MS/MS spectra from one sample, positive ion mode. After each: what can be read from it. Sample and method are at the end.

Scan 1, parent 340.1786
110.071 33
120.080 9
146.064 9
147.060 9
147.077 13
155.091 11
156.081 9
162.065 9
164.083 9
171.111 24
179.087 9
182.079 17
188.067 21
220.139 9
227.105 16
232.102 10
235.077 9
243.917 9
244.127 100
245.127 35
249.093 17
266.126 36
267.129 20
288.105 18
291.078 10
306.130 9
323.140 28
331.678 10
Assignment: Best ion formula, uncertain: C18H22N5O2+. A better scan would help confirm this. Observed at 1.2 min.
Annotated peaks: 110.071: C5H8N3+ | 120.080: C8H10N+ | 155.091: C6H11N4O+ (C12H11NO lost) | 156.081: C11H10N+ (C7H12N4O2 lost) | 162.065: C8H8N3O+ (C10H14N2O lost) | 171.111: C8H15N2O2+ (C10H7N3 lost) | 179.087: C14H11+ (C4H11N5O2 lost) | 227.105: C15H15O2+ (C3H7N5 lost) | 245.127: C14H17N2O2+ (C4H5N3 lost) | 266.126: C16H16N3O+ (C2H6N2O lost)

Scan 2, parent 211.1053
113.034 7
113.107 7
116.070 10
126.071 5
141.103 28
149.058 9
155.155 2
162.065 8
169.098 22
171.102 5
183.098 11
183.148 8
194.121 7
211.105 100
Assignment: Best ion formula, uncertain: C10H15N2O3+. A better scan would help confirm this. Observed at 1.3 min.
Annotated peaks: 113.034: C4H5N2O2+ (C6H10O lost) | 113.107: C6H13N2+ (C4H2O3 lost) | 116.070: C5H10NO2+ (C5H5NO lost) | 141.103: C7H13N2O+ (C3H2O2 lost) | 149.058: C9H9O2+ (CH6N2O lost) | 169.098: C8H13N2O2+ (C2H2O lost)

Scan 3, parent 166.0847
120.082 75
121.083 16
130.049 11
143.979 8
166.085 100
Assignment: C9H12NO2+; most likely C9H11NO2 as [M+H]+. No structure assigned. Observed at 1.3 min.
Annotated peaks: 120.082: C8H10N+ (CH2O2 lost) | 166.085: precursor
Chance of each structure for C9H11NO2 [M+H]+: Phenylalanine, NC(Cc1ccccc1)C(=O)O, p=0.30 | something else, p=0.70

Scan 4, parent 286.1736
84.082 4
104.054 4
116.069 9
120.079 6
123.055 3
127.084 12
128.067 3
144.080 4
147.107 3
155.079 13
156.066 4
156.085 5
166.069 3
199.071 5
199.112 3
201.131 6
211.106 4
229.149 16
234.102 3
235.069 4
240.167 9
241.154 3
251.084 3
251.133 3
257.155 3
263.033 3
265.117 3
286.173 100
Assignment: Composition C13H24N3O4+; not identified further. A better scan would help confirm this. Observed at 1.2 min.

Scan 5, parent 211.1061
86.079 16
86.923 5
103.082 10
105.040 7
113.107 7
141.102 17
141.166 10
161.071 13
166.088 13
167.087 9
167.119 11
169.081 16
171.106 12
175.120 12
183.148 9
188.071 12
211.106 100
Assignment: Best ion formula, uncertain: C10H15N2O3+. A better scan would help confirm this. Observed at 1.2 min.

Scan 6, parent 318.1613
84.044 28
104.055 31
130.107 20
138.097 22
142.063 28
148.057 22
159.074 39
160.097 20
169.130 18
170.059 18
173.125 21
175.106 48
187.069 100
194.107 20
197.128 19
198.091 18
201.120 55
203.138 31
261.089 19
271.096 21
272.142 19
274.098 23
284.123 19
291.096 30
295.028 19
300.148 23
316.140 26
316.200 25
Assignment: Best ion formula, uncertain: C13H24N3O6+. A better scan would help confirm this. Observed at 1.3 min.

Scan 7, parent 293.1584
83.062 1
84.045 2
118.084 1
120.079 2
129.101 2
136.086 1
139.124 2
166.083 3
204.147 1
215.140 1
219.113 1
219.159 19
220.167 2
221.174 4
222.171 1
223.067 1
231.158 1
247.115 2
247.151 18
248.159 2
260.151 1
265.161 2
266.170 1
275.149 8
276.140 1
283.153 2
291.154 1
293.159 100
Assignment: Best ion formula, uncertain: C14H21N4O3+. Observed at 1.2 min.
Annotated peaks: 83.062: C4H7N2+ | 84.045: C4H6NO+ | 129.101: C6H13N2O+ (C8H8N2O2 lost) | 136.086: C7H10N3+ (C7H11NO3 lost) | 139.124: C8H15N2+ (C6H6N2O3 lost) | 204.147: C12H18N3+ (C2H3NO3 lost) | 215.140: C10H19N2O3+ (C4H2N2 lost) | 219.113: C12H15N2O2+ (C2H6N2O lost) | 219.159: C12H19N4+ (C2H2O3 lost) | 221.174: C12H21N4+ (C2O3 lost) | 275.149: C14H19N4O2+ (H2O lost)

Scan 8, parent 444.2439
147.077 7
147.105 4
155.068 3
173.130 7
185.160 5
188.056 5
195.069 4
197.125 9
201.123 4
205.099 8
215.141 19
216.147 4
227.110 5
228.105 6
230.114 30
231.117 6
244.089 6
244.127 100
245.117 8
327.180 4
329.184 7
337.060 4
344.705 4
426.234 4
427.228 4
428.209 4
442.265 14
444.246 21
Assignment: C19H34N5O7+; most likely C19H33N5O7 as [M+H]+. No structure assigned. A better scan would help confirm this. Observed at 1.2 min.
Annotated peaks: 147.077: C5H11N2O3+ | 173.130: C8H17N2O2+ | 197.125: C5H17N4O4+ | 227.110: C8H19O7+ | 228.105: C7H18NO7+ | 444.246: precursor
Chance of each structure for C19H33N5O7 [M+H]+: CCC(C)C(NC(=O)C(N)CO)C(=O)N1CCCC1C(=O)NC(CCC(N)=O)C(=O)O (in silico), p=0.08 | CC(C)CC(NC(=O)C(N)CO)C(=O)N1CCCC1C(=O)NC(CCC(N)=O)C(=O)O (in silico), p=0.05 | something else, p=0.87

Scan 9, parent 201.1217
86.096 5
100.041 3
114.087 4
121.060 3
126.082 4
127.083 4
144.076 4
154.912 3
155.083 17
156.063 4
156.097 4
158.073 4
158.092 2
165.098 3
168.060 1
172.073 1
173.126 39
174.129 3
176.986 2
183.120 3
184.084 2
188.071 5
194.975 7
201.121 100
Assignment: Composition C9H17N2O3+; not identified further. A better scan would help confirm this. Observed at 1.3 min.

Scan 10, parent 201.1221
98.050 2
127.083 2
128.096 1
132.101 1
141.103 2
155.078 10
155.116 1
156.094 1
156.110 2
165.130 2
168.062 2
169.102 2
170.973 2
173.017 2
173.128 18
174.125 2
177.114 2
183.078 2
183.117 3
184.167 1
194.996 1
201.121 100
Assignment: Composition C9H17N2O3+; not identified further. A better scan would help confirm this. Observed at 1.3 min.

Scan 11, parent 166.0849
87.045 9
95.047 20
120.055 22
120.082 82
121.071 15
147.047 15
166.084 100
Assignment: C9H12NO2+; most likely C9H11NO2 as [M+H]+. No structure assigned. Observed at 1.3 min.
Annotated peaks: 87.045: C4H7O2+ (C5H5N lost) | 120.082: C8H10N+ (CH2O2 lost)
Chance of each structure for C9H11NO2 [M+H]+: Atrolactamide, CC(O)(C(N)=O)c1ccccc1, p=0.11 | something else, p=0.89

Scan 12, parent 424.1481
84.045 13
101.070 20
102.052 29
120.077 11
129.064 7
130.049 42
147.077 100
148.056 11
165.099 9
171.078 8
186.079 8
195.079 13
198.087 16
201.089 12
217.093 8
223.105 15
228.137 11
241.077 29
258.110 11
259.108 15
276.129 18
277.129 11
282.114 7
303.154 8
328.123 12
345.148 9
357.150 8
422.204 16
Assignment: By mass alone: 101.070 C4H9N2O+, 84.045 C4H6NO+. No confident formula. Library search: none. Observed at 1.3 min.

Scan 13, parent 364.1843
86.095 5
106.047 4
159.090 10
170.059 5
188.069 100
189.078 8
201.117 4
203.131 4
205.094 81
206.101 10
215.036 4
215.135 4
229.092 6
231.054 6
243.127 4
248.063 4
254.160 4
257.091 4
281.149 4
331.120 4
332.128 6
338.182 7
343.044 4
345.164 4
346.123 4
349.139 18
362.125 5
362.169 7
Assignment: Tentative formulas, best first: C18H26N3O5+ 0.08. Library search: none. Observed at 1.2 min.

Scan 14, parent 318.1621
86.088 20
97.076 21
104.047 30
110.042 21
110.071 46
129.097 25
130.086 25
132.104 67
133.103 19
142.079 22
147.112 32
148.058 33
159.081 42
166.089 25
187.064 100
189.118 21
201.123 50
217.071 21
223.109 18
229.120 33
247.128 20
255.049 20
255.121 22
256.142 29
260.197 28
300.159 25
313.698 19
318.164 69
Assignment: Mass differences fit C5H7NO3 to 189.118. No confident formula. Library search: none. Observed at 1.3 min.

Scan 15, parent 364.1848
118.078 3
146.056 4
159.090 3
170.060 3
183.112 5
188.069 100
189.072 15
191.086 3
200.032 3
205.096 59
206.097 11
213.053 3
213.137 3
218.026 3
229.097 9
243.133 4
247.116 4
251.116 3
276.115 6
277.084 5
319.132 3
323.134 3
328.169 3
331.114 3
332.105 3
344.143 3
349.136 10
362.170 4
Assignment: Tentative formulas, best first: C18H26N3O5+ 0.17. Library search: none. Observed at 1.2 min.

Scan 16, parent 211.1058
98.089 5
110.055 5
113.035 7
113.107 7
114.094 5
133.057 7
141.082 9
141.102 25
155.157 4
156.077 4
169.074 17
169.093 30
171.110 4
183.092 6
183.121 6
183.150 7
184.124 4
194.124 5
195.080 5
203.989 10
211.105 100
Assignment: Best ion formula, uncertain: C10H15N2O3+. A better scan would help confirm this. Observed at 1.3 min.

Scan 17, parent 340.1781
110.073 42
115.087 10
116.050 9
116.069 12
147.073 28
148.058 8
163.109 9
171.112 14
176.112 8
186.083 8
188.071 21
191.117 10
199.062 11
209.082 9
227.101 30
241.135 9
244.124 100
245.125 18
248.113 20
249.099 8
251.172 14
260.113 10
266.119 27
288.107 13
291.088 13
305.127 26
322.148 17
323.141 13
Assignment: Best ion formula, uncertain: C18H22N5O2+. A better scan would help confirm this. Observed at 1.2 min.

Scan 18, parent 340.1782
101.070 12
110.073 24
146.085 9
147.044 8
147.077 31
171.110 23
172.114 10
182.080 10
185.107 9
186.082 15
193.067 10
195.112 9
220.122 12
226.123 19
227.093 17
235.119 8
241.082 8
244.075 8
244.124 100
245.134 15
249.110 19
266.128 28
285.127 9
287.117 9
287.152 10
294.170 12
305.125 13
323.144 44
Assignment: Best ion formula, uncertain: C18H22N5O2+. Observed at 1.2 min.

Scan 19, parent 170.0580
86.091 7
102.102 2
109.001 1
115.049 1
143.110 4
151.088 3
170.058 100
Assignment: No confident formula. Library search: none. Observed at 1.2 min.

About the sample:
Sample origin: Staphylococcus simulans
MS platform: maXis
Run details: extract: methanol; material: bacterial culture supernatant extract; medium: Tryptic Soy Broth; setting: healthy human skin isolate
Title: Staphylococcus healthy skin isolates
